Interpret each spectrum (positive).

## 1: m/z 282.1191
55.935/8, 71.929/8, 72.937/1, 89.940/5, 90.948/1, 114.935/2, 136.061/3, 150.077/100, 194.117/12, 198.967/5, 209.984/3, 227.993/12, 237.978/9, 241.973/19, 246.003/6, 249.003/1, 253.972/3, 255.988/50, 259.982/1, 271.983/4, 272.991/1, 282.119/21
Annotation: Tentative composition C11H16N5O4+. Confidence 0.66.
Peak formulas, by exact mass: 282.119 C11H16N5O4+ (precursor); 194.117 C9H14N4O+•; 150.077 C6H8N5+ loss of C5H8O4

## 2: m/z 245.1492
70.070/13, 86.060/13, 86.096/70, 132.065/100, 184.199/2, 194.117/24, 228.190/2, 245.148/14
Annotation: [M+H]+ of C11H20N2O4; a weak lead is CC(C)CC(N)C(=O)N1CC(O)CC1C(=O)O or something close to it. Likely class: Carboxylic acids and derivatives. Confidence 0.69.
Candidates for C11H20N2O4 [M+H]+, with the chance of each: CC(C)CC(N)C(=O)N1CC(O)CC1C(=O)O, p=69%; isoleucyl-hydroxyproline, CCC(C)C(N)C(=O)N1CC(O)CC1C(=O)O, p=13%; none of these, p=18%
Peak formulas, by exact mass: 245.148 C11H21N2O4+ (precursor); 132.065 C5H10NO3+ loss of C6H11NO; 86.096 C5H12N+ loss of C6H9NO4; 86.060 C4H8NO+ loss of C7H13NO3

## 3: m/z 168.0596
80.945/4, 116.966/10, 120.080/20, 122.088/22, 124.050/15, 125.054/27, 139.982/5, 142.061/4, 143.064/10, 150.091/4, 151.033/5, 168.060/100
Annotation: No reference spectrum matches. Formula: undetermined. Precursor loses NH3 to 151.033, HNCO to 125.054.

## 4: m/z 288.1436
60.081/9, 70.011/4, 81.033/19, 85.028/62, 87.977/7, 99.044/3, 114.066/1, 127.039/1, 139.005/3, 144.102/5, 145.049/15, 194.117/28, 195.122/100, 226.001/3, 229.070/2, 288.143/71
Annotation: A weak lead: CAR 6:2;O2, C13H21NO6, [M+H]+. Confidence 0.58.
Peak formulas, by exact mass: 288.143 C13H22NO6+ (precursor); 195.122 C8H19O5+ loss of C5H3NO; 194.117 C11H16NO2+ loss of C2H6O4; 145.049 C6H9O4+ loss of C7H13NO2; 144.102 C7H14NO2+ loss of C6H8O4; 85.028 C4H5O2+; 81.033 C5H5O+; 60.081 C3H10N+

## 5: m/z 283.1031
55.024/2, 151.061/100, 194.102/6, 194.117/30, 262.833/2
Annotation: Tentative composition C11H15N4O5+. Confidence 0.50.
Candidates for C11H14N4O5 [M+H]+, with the chance of each: 1-Methylinosine, Cn1cnc2c(ncn2C2OC(CO)C(O)C2O)c1=O, p=25%; none of these, p=75%
Peak formulas, by exact mass: 194.117 C9H14N4O+•; 151.061 C6H7N4O+ loss of C5H8O4

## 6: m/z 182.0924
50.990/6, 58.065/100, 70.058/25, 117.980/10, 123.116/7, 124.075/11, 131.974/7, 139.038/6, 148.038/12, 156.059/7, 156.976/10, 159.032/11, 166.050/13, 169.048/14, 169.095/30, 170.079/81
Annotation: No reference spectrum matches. Formula: undetermined. Low-mass fragments fit 58.065 C3H8N+.

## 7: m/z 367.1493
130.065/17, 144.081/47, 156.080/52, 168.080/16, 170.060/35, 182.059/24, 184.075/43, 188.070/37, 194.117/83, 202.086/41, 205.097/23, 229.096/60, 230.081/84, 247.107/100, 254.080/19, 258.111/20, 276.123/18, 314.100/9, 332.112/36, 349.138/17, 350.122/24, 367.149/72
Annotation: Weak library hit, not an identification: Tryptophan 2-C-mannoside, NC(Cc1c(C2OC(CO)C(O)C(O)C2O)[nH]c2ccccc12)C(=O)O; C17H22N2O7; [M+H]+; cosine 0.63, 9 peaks. Candidate ion formulas, none certain: C17H23N2O7+ 0.91. If right, neutral C17H22N2O7, [M+H]+. Under C17H23N2O7+: main product ions: 350.122 C17H20NO7+, 349.138 C17H21N2O6+, 332.112 C17H18NO6+, 276.123 C15H18NO4+, 258.111 C15H16NO3+, 247.107 C13H15N2O3+, 230.081 C13H12NO3+, 229.096 C13H13N2O2+, 205.097 C11H13N2O2+, 202.086 C12H12NO2+, 194.117 C11H16NO2+, 188.070 C11H10NO2+, 184.075 C12H10NO+, 182.059 C12H8NO+, 170.060 C11H8NO+, 168.080 C12H10N+, 156.080 C11H10N+, 144.081 C10H10N+, 130.065 C9H8N+. Precursor loses H2O to 349.138, H2O + NH3 to 332.112, C6H10O5 to 205.097.

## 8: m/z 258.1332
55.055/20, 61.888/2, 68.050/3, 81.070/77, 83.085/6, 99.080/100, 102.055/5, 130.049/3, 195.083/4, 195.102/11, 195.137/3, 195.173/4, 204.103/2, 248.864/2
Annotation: Tentative composition C12H20NO5+. Confidence 0.73.
Peak formulas, by exact mass: 195.102 C11H15O3+ loss of CH5NO2; 102.055 C4H8NO2+ loss of C8H12O3; 99.080 C6H11O+ loss of C6H9NO4; 83.085 C6H11+ loss of C6H9NO5; 81.070 C6H9+ loss of C6H11NO5; 55.055 C4H7+

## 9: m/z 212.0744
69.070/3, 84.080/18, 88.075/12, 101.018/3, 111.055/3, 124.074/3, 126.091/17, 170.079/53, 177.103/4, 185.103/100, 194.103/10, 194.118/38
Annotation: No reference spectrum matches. Formula: undetermined. Low-mass fragments fit 88.075 C4H10NO+, 84.080 C5H10N+.

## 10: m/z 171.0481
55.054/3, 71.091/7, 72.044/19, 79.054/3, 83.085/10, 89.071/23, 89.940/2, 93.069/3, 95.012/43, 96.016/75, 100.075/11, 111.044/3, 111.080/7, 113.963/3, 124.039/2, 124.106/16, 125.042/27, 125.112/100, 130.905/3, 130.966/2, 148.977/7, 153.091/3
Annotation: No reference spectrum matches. Formula: undetermined. Precursor loses CH2O2 to 125.042, C2H5NO2 to 96.016. Low-mass fragments fit 95.012 C5H3O2+, 83.085 C6H11+.

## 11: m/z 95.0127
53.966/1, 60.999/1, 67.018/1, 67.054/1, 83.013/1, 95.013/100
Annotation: Likely formula C5H2O2 ([M+H]+, ion C5H3O2+). Confidence 0.75.
Peak formulas, by exact mass: 95.013 C5H3O2+ (precursor); 67.018 C4H3O+ loss of CO

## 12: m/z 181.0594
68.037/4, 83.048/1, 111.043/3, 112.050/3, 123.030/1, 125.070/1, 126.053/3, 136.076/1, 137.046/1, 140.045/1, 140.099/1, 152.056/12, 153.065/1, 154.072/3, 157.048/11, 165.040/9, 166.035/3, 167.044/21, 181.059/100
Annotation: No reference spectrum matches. Formula: undetermined. Low-mass fragments fit 140.045 C5H6N3O2+, 137.046 C5H5N4O+, 112.050 C4H6N3O+.

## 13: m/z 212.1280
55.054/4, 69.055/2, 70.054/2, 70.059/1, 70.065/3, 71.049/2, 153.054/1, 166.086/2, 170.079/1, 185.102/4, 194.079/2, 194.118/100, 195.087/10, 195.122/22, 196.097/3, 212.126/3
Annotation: Likely formula C11H17NO3 ([M+H]+, ion C11H18NO3+). Confidence 0.83.
Candidates for C11H17NO3 [M+H]+, with the chance of each: Dioxethedrin, CCNC(C)C(O)c1ccc(O)c(O)c1, p=13%; Methoxamine, COc1ccc(OC)c(C(O)C(C)N)c1, p=9%; none of these, p=78%
Peak formulas, by exact mass: 212.126 C11H18NO3+ (precursor); 194.118 C11H16NO2+ loss of H2O

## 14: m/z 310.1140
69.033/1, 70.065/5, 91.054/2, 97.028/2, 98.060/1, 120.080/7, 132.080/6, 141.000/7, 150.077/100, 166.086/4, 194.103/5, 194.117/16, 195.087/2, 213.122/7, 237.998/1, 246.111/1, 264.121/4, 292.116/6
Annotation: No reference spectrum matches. Formula: undetermined. Low-mass fragments fit 132.080 C9H10N+, 120.080 C8H10N+, 70.065 C4H8N+.

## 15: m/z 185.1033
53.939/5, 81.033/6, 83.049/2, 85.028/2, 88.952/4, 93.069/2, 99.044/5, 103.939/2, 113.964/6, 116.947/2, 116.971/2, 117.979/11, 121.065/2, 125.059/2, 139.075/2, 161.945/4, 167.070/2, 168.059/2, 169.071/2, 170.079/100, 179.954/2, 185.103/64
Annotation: Tentative composition C7H13N4O2+. Confidence 0.55.
Peak formulas, by exact mass: 185.103 C7H13N4O2+ (precursor); 170.079 C6H10N4O2+•; 99.044 C5H7O2+ loss of C2H6N4; 81.033 C5H5O+ loss of C2H8N4O

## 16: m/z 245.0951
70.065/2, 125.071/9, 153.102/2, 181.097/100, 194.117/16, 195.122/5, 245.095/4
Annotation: [M+H]+ of C10H16N2O3S; a weak lead is Cyclo(L-Pro-OMet), C[S+]([O-])CCC1NC(=O)C2CCCN2C1=O or something close to it. Confidence 0.61.
Candidates for C10H16N2O3S [M+H]+, with the chance of each: Cyclo(L-Pro-OMet), C[S+]([O-])CCC1NC(=O)C2CCCN2C1=O, p=61%; none of these, p=39%
Peak formulas, by exact mass: 245.095 C10H17N2O3S+ (precursor); 181.097 C9H13N2O2+ loss of CH4OS; 125.071 C6H9N2O+ loss of C4H8O2S

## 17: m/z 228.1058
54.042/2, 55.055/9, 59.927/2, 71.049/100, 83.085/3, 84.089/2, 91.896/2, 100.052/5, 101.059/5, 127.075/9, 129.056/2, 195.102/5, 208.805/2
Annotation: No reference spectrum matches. Candidate ion formulas, none certain: C11H18NO2S+ 0.54. If right, neutral C11H17NO2S, [M+H]+. Under C11H18NO2S+: peaks explained: 127.075 C7H11O2+, 101.059 C5H9O2+, 71.049 C4H7O+, 55.055 C4H7+.

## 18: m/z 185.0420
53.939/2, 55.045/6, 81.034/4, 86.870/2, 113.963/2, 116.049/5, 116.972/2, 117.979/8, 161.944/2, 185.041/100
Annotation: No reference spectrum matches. Formula: undetermined.
